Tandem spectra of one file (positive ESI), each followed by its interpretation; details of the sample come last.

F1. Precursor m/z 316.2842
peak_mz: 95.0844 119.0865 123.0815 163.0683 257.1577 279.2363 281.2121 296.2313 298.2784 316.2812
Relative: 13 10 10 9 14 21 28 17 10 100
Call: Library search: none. No confident formula. It comes off at 5.3 min.

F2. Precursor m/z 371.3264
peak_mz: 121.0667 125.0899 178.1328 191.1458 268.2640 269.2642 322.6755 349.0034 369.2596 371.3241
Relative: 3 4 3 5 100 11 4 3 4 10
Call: Ion formula probably C21H43N2O3+. It comes off at 5.3 min.
Peak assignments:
- 268.2640 C17H34NO+
- 371.3241 C21H43N2O3+ precursor

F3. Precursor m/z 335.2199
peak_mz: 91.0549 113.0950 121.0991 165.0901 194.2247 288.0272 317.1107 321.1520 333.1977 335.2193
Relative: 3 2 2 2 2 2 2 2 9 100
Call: Ion formula probably C20H31O4+. A better scan would help confirm this. It comes off at 5.3 min.

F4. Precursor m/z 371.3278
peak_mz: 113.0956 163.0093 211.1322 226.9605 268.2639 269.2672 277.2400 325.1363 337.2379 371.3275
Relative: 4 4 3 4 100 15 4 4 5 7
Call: The ion is C21H43N2O3+. A better scan would help confirm this. It comes off at 5.3 min.
Peak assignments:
- 268.2639 C17H34NO+
- 371.3275 C21H43N2O3+ precursor

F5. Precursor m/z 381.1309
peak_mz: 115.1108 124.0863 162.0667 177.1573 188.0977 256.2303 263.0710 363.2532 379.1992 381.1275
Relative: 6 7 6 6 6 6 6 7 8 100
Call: Ion formula probably C20H22NaO6+. It comes off at 5.3 min.

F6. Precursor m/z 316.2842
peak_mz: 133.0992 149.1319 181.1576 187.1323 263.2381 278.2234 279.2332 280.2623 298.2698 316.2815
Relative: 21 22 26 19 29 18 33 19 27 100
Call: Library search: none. No confident formula. Neutral losses: 2 H2O to 280.2623. It comes off at 5.3 min.

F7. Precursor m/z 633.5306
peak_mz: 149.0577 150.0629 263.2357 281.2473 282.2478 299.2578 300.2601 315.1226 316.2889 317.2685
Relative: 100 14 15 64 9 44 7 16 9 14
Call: Ion formula probably C36H73O8+. It comes off at 5.5 min.
Peak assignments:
- 263.2357 C18H31O+
- 281.2473 C18H33O2+
- 299.2578 C18H35O3+
- 317.2685 C18H37O4+

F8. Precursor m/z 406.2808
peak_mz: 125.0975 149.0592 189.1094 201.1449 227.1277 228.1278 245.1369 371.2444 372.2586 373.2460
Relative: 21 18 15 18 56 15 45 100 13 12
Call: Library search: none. Candidate ion formulas, none certain: C20H40NO7+ (score 0.12, explains 33%). Neutral losses: H2O + NH3 to 371.2444. It comes off at 5.5 min.

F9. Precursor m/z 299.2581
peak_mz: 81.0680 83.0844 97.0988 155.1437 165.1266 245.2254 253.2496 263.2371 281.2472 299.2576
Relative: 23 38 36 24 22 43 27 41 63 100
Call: The ion is C18H35O3+. A better scan would help confirm this. It comes off at 5.5 min.

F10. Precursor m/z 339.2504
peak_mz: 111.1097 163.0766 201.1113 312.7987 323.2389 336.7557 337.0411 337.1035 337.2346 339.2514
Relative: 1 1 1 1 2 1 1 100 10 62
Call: Ion formula probably C18H36NaO4+. Much of the strong signal is not assigned to this ion. It comes off at 5.6 min.

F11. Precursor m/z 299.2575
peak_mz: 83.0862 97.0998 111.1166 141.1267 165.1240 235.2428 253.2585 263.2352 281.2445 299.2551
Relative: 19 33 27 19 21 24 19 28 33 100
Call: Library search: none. No confident formula. Neutral losses: 2 H2O to 263.2352. Low-mass fragments fit 111.1166 C8H15+, 83.0862 C6H11+. It comes off at 5.6 min.

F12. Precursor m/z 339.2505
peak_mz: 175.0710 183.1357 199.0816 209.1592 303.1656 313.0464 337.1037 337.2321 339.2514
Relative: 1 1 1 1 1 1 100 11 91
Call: Ion formula probably C18H36NaO4+. It comes off at 5.6 min.

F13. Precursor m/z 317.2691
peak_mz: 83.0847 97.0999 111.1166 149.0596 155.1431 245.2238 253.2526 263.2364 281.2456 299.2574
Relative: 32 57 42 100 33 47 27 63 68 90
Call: The ion is C18H37O4+. It comes off at 5.6 min.

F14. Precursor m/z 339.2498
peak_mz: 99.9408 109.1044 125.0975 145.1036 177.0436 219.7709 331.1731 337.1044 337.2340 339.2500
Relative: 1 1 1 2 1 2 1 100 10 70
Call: Ion formula probably C18H36NaO4+. A better scan would help confirm this. Much of the strong signal is not assigned to this ion. It comes off at 5.6 min.

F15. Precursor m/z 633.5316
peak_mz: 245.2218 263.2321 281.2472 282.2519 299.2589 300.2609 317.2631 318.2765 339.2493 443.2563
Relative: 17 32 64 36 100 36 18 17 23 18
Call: The ion is C36H73O8+. A better scan would help confirm this. Much of the strong signal is not assigned to this ion. It comes off at 5.6 min.

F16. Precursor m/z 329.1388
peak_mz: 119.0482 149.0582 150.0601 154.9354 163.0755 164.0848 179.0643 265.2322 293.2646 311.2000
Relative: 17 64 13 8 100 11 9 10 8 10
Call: Likely formula C19H20O5 ([M+H]+, ion C19H21O5+). It comes off at 5.7 min.
Peak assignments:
- 119.0482 C8H7O+
- 163.0755 C10H11O2+

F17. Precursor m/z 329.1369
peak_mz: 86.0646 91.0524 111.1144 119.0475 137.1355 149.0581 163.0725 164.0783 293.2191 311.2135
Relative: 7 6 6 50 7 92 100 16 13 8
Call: Ion formula probably C19H21O5+. A better scan would help confirm this. Much of the strong signal is not assigned to this ion. It comes off at 5.7 min.

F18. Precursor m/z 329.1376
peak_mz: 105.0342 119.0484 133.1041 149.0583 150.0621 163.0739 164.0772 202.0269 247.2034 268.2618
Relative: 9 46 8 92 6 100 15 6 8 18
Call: Ion formula probably C19H21O5+. A better scan would help confirm this. It comes off at 5.7 min.

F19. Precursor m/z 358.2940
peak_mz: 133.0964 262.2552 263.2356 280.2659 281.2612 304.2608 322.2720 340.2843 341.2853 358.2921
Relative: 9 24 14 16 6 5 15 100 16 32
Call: Ion formula probably C20H40NO4+. A better scan would help confirm this. It comes off at 5.7 min.
Peak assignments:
- 263.2356 C18H31O+
- 322.2720 C20H36NO2+
- 340.2843 C20H38NO3+
- 358.2921 C20H40NO4+ precursor

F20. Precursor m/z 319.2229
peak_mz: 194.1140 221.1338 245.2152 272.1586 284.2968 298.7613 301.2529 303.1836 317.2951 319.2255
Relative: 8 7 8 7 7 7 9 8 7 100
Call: Ion formula probably C18H32NaO3+. This ion alone may not settle the call. It comes off at 5.7 min.

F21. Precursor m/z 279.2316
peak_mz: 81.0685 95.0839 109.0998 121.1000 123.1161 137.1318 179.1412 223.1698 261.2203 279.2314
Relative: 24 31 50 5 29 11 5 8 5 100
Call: The ion is C18H31O2+. A better scan would help confirm this. It comes off at 5.7 min.

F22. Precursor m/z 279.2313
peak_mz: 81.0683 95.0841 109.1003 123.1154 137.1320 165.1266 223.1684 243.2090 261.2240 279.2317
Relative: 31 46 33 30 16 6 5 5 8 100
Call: The ion is C18H31O2+. A better scan would help confirm this. It comes off at 5.8 min.

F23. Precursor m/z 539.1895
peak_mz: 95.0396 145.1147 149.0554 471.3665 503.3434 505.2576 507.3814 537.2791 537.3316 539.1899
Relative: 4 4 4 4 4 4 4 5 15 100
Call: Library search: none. No confident formula. It comes off at 5.8 min.

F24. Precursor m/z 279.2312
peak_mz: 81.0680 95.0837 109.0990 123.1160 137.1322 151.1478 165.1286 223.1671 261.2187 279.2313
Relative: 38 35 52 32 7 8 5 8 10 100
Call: The ion is C18H31O2+. A better scan would help confirm this. It comes off at 5.8 min.

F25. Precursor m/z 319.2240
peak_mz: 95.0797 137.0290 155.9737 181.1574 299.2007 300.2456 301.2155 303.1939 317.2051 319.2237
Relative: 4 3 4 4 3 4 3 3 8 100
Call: Ion formula probably C18H32NaO3+. It comes off at 5.8 min.

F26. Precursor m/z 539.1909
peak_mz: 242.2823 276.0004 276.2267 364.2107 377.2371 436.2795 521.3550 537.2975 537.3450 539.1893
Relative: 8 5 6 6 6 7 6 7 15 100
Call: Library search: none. No confident formula. It comes off at 5.8 min.

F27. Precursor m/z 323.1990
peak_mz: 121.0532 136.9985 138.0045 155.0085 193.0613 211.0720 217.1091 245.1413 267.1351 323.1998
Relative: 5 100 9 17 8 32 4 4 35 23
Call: Ion formula probably C15H32O5P+. It comes off at 5.8 min.
Peak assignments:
- 136.9985 C3H6O4P+
- 193.0613 C7H14O4P+
- 211.0720 C7H16O5P+
- 267.1351 C11H24O5P+
- 323.1998 C15H32O5P+ precursor
Chance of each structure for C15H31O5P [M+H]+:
- butyl 3-dibutoxyphosphorylpropanoate, CCCCOC(=O)CCP(=O)(OCCCC)OCCCC 42%
- butyl 2-dibutoxyphosphorylpropanoate, CCCCOC(=O)C(C)P(=O)(OCCCC)OCCCC 7%
- something else 51%

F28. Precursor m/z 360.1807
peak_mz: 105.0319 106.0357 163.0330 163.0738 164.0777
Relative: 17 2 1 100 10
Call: The ion is C20H26NO5+. This ion alone may not settle the call. It comes off at 5.9 min.

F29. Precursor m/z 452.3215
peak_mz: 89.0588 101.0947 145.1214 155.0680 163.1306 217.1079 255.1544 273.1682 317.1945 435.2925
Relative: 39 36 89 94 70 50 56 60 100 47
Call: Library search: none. No confident formula. Neutral losses: NH3 to 435.2925. Low-mass fragments fit 89.0588 C4H9O2+. It comes off at 5.9 min.

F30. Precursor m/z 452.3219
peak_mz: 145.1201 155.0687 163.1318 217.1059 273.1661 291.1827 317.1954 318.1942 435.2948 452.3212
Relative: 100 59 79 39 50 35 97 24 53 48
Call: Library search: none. No confident formula. Neutral losses: NH3 to 435.2948. Low-mass fragments fit 163.1318 C8H19O3+. It comes off at 6.0 min.

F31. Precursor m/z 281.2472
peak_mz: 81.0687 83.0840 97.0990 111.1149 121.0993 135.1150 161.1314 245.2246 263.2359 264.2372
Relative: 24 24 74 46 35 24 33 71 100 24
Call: The ion is C18H33O2+. Much of the strong signal is not assigned to this ion. It comes off at 6.0 min.

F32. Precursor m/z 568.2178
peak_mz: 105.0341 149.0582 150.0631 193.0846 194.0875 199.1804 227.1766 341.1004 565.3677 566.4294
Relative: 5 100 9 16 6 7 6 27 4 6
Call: The ion is C30H34NO10+. This ion alone may not settle the call. Much of the strong signal is not assigned to this ion. It comes off at 6.0 min.

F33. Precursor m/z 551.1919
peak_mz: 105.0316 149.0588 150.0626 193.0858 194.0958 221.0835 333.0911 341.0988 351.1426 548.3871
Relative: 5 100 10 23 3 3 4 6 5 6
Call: Ion formula probably C30H31O10+. This ion alone may not settle the call. It comes off at 6.0 min.
Peak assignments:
- 149.0588 C9H9O2+
- 193.0858 C11H13O3+
- 351.1426 C18H23O7+

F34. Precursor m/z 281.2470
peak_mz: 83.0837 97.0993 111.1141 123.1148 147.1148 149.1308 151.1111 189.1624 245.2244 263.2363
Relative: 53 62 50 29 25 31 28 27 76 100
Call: The ion is C18H33O2+. A better scan would help confirm this. Much of the strong signal is not assigned to this ion. It comes off at 6.0 min.

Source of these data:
Organism or sample type: Homo sapiens
Acquired on: maXis
Preparation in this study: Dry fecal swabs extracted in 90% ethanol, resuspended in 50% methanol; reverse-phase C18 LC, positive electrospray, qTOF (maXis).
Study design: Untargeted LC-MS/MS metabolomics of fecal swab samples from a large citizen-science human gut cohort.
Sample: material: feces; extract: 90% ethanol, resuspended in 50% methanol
Study: AmericanGut3K dataset
Keywords: Fecal
MassIVE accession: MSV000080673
